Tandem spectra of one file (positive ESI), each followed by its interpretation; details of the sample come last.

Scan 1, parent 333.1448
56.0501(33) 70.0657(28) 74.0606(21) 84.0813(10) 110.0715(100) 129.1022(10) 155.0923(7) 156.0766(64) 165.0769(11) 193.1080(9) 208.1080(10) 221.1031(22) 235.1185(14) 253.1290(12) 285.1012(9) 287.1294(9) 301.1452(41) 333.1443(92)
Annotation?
Low-mass fragments fit 165.0769 C7H9N4O+, 156.0766 C6H10N3O2+, 129.1022 C6H13N2O+, 110.0715 C5H8N3+, 84.0813 C5H10N+. Commonly read as 110.0715 (histidine immonium), though other structures fit. Energy setting: 30.

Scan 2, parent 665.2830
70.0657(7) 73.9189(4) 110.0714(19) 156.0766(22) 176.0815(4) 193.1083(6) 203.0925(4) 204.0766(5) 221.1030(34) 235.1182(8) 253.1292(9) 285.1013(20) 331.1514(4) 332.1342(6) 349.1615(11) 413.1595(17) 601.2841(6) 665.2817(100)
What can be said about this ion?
Low-mass fragments fit 156.0766 C6H10N3O2+, 110.0714 C5H8N3+. Commonly read as 110.0714 (histidine immonium), though other structures fit. Energy setting: 30.

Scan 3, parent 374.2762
56.0501(3) 70.0657(10)(C4H8N+) 72.0813(7)(C4H10N+) 84.0812(97)(C5H10N+) 101.1075(7)(C5H13N2+) 110.0714(3) 129.1021(90)(C6H13N2O+) 130.0861(16)(C6H12NO2+) 147.1126(25)(C6H15N2O2+) 183.1488(10)(C10H19N2O+) 210.1596(4)(C11H20N3O+) 228.1699(11)(C11H22N3O2+) 246.1805(15)(C11H24N3O3+) 356.2657(9)(C17H34N5O3+ (H2O lost)) 374.2753(100)(precursor)
Annotation?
[M+H]+ of C17H35N5O4; a weak lead is lysylvalyllysine, CC(C)C(NC(=O)C(N)CCCCN)C(=O)NC(CCCCN)C(=O)O or something close to it. Energy setting: 30.
Structure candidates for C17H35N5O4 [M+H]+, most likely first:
- lysylvalyllysine, CC(C)C(NC(=O)C(N)CCCCN)C(=O)NC(CCCCN)C(=O)O (0.64)
- something else (0.36)
